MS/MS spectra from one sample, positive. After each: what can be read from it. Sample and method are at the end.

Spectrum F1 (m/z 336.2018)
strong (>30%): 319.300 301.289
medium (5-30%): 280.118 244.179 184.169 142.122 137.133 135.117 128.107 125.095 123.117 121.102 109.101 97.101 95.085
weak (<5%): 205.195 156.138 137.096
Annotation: Tentative composition C15H30NO7+. This ion alone may not settle the call. Observed at 12.1 min.

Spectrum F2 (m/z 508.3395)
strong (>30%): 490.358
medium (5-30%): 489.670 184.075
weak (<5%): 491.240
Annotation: Tentative composition C25H51NO7P+. Some main peaks are unassigned, so the spectrum may be mixed. Observed at 7.2 min.

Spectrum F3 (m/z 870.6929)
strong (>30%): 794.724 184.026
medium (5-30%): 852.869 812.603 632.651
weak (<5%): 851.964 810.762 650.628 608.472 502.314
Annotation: Tentative composition C50H97NO8P+. This scan alone may not settle the call. Observed at 24.4 min.

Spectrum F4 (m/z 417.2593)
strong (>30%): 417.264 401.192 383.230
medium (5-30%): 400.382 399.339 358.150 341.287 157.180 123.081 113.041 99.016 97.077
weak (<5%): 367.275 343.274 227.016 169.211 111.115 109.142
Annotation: Tentative composition C20H37N2O7+. This ion alone may not settle the call. Some main peaks are unassigned, so the spectrum may be mixed. Observed at 4.9 min.

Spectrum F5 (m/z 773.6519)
strong (>30%): 632.635 [C42H82NO2+] 614.624 [C42H80NO+] 264.269 [C18H34N+]
medium (5-30%): 392.390 [C26H50NO+]
weak (<5%): 368.389 184.074 135.117 121.101
Annotation: Likely the lipid PE-Cer 42:1;O2 (C44H89N2O6P, [M+H]+). Observed at 24.4 min.

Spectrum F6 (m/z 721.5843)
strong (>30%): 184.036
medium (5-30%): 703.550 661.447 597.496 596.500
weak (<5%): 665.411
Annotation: Tentative formulas, best first: C39H82N2O7P+ (score 0.35, explains 76%). Observed at 17.2 min.

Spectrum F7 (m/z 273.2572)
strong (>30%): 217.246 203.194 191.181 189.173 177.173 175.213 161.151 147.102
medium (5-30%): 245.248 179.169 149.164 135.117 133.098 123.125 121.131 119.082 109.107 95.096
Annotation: By mass alone: 135.117 C10H15+. Observed at 28.6 min.

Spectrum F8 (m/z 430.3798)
strong (>30%): 430.381 165.091
medium (5-30%): 311.295 205.123 164.083
weak (<5%): 387.327 191.107 177.091 166.094
Annotation: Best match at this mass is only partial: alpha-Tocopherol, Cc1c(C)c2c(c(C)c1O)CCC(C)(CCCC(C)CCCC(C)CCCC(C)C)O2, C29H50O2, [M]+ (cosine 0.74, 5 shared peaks). Observed at 19.9 min.

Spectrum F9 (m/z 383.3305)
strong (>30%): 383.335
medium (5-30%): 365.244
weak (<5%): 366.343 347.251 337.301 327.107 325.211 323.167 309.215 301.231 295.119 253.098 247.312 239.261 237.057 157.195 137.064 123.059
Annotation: By mass alone: 157.195 C11H25+. Observed at 31.1 min.

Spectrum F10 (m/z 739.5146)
strong (>30%): 680.442 [C36H68KNO6P+ (loss of C3H9N)] 162.956 [C2H5KO4P+]
medium (5-30%): 556.449 500.483 [C34H62NO+] 184.074
weak (<5%): 739.524 [C39H77KN2O6P+ (precursor)] 518.494 444.220 185.077
Annotation: Likely the lipid SM 34:2;O2 (C39H77N2O6P, [M+K]+). Observed at 16.4 min.

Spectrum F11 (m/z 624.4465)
strong (>30%): 607.205 431.368 [C32H47+]
weak (<5%): 605.487 432.034
Annotation: Ion C35H62NO8+, likely [M+NH4]+ of C35H58O8; structure open. Class: Prenol lipids. This scan alone may not settle the call. Observed at 9.8 min.
Candidates for C35H58O8 [M+NH4]+, with the chance of each: 0.11 Cc1c(C)c2c(c(C)c1OC1OC(C(=O)O)C(O)C(O)C1O)CCC(C)(CCCC(C)CCCC(C)CCCC(C)C)O2 (in silico); 0.89 something else

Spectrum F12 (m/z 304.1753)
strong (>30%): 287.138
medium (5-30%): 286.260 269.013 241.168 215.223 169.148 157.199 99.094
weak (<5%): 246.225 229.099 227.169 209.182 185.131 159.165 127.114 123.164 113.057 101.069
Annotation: Tentative composition C14H26NO6+. This scan alone may not settle the call. Observed at 2.0 min.

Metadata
Organism: Homo sapiens
Acquired on: LTQ Velos ETD
Sample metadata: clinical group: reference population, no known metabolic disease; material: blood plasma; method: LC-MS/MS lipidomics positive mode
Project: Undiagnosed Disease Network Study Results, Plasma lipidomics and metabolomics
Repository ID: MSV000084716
